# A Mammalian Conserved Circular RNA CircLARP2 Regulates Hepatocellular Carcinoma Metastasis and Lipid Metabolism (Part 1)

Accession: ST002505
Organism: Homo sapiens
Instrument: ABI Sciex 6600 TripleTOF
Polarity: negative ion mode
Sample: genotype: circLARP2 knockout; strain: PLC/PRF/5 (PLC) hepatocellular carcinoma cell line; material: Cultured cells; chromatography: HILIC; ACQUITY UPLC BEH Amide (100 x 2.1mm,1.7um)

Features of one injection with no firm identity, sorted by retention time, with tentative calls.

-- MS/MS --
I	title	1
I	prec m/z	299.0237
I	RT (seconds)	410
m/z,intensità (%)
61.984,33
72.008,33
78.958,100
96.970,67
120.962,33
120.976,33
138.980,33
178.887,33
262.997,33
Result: Likely inorganic or metal-containing ion.

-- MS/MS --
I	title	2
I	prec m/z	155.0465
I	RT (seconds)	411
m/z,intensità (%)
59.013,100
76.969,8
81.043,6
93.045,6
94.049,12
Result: Ranked ion formulas (unconfirmed): C6H7N2O3-, score 0.89; C4H12O4P-, score 0.10. If C6H7N2O3-: assigned ions: 93.045 C5H5N2-, 59.013 C2H3O2-.

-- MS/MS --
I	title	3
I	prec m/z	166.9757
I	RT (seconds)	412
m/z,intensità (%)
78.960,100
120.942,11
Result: Ion C3H4O6P-, likely [M-H]- of C3H5O6P; structure open.
Fragment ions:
78.960: O3P-
Chance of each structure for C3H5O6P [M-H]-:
Phosphoenolpyruvate, C=C(OP(=O)(O)O)C(=O)O (0.30)
phosphono 2-oxopropanoate, CC(=O)C(=O)OP(=O)(O)O (0.05)
phosphono prop-2-eneperoxoate, C=CC(=O)OOP(=O)(O)O (0.04)
not listed (0.61)

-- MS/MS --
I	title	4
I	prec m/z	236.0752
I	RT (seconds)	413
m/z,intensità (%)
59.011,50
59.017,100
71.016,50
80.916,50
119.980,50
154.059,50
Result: Tentative composition C8H14NO7-. This ion alone may not settle the call. Much of the strong signal is not assigned to this ion.

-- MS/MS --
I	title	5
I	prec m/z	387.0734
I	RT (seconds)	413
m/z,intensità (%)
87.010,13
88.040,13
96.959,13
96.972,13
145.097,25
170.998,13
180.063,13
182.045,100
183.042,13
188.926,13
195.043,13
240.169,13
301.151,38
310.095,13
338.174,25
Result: Small ions: 145.097 C6H13N2O2-, 88.040 C3H6NO2-.

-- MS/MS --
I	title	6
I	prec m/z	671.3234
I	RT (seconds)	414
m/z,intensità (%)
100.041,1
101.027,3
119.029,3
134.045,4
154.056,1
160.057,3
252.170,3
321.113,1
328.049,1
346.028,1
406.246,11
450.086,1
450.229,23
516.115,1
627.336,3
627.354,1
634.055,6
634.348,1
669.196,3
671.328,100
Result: Neutral losses: CO2 to 627.336. Small ions: 100.041 C4H6NO2-.

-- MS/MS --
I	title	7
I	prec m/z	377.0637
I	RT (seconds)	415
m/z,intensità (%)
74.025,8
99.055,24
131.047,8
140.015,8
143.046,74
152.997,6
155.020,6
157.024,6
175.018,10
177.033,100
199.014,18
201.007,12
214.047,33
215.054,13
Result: Small ions: 74.025 C2H4NO2-. Ranked ion formulas (unconfirmed): C13H17N2O9S-, score 0.23.

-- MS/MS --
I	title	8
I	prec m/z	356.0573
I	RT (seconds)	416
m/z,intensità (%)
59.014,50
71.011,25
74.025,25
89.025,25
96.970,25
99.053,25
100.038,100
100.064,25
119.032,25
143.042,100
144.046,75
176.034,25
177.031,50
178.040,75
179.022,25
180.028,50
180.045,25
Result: Small ions: 74.025 C2H4NO2-, 59.014 C2H3O2-. Commonly read as 74.025 (glycinate), though other structures fit.

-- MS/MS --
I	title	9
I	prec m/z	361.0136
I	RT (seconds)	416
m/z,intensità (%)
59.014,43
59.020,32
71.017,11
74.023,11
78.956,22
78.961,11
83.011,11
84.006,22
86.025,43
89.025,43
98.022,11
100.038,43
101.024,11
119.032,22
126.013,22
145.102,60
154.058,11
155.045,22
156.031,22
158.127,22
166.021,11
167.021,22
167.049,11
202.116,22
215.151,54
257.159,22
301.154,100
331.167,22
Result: Tentative composition C17H11Cl2N2O3-. Much of the strong signal is not assigned to this ion.

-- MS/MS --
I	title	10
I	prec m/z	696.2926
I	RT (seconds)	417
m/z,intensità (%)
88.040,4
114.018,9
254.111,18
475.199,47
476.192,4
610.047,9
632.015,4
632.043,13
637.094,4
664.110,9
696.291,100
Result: Small ions: 114.018 C4H4NO3-, 88.040 C3H6NO2-. Ranked ion formulas (unconfirmed): C26H50NO20-, score 0.20.

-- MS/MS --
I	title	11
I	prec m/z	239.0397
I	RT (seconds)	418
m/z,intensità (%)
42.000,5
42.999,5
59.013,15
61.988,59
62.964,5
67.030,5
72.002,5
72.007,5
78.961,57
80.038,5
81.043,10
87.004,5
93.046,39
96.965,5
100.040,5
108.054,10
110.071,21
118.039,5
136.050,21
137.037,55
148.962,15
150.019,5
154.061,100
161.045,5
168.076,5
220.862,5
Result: Small ions: 67.030 C3H3N2-, 59.013 C2H3O2-.

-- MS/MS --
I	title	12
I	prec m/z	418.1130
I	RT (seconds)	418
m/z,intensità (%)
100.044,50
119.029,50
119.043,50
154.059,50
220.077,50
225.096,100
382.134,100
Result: Tentative composition C14H25ClNO11-. This scan alone may not settle the call. Much of the strong signal is not assigned to this ion.

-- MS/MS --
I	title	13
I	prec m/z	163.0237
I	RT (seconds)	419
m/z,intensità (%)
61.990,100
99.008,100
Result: Ion formula C5H7O6-; adduct and structure open. This scan alone may not settle the call. The spectrum may be mixed.
Fragment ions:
99.008: C4H3O3-

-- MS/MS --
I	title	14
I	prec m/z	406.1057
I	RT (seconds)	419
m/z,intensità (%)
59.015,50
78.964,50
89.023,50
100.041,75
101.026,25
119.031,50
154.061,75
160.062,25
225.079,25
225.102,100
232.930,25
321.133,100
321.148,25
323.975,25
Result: Small ions: 100.041 C4H6NO2-, 89.023 C3H5O3-, 59.015 C2H3O2-. Commonly read as 89.023 (lactate), though other structures fit.

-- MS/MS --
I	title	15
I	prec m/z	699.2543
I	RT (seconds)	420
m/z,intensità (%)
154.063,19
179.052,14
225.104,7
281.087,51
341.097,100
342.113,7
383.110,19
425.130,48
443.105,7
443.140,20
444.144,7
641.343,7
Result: Ranked ion formulas (unconfirmed): C38H39N2O11-, score 0.11.

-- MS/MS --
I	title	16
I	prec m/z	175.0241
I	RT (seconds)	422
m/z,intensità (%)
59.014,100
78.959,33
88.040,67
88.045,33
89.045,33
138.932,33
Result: Tentative composition C6H7O6-. This scan alone may not settle the call. Much of the strong signal is not assigned to this ion.

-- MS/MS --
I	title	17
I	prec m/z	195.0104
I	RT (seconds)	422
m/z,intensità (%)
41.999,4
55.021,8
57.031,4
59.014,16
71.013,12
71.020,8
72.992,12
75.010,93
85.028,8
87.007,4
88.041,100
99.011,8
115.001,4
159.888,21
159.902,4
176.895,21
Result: Small ions: 88.041 C3H6NO2-, 71.013 C3H3O2-. The spectrum may be mixed.

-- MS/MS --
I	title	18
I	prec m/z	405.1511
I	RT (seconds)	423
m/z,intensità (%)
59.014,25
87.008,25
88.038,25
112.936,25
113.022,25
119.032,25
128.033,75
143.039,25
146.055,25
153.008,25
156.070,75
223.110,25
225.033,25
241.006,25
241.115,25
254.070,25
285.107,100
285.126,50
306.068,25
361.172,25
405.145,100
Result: Small ions: 87.008 C3H3O3-, 59.014 C2H3O2-.

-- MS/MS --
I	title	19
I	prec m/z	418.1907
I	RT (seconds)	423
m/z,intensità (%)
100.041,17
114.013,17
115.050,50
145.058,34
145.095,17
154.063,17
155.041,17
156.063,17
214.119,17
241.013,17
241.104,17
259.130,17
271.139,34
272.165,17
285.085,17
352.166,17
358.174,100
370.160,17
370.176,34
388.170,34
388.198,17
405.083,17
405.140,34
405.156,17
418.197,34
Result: Small ions: 115.050 C4H7N2O2-, 100.041 C4H6NO2-.
